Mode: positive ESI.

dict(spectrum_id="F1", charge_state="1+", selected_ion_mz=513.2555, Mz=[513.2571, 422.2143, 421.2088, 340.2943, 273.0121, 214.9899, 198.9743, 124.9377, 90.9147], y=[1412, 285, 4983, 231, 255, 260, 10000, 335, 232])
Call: Best ion formula, uncertain: C24H43NaO8P+. This ion alone may not settle the call. Much of the strong signal is not assigned to this ion. Observed at 6.8 min.

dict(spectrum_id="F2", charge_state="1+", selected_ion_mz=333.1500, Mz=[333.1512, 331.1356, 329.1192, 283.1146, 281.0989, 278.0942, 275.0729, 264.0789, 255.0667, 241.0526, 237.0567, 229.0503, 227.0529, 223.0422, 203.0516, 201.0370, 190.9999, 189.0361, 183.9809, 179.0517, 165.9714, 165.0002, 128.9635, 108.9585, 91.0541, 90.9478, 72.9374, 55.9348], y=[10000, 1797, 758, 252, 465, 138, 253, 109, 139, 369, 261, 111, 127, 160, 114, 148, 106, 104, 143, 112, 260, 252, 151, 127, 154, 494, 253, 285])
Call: Reads as iron adduct ion (FeC16H27N3O+). Observed at 7.5 min.

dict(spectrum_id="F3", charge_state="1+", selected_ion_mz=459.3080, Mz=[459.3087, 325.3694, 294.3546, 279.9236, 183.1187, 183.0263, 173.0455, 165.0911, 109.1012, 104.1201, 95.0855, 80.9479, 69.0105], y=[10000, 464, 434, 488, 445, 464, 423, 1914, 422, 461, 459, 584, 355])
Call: By mass alone: 109.1012 C8H13+, 95.0855 C7H11+. Formula: undetermined. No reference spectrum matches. Observed at 8.0 min.

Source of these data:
Organism: Mus musculus
MS platform: Q Exactive
Run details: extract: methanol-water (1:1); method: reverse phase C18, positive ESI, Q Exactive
Title: ABX 3D Mouse Plates 1-16
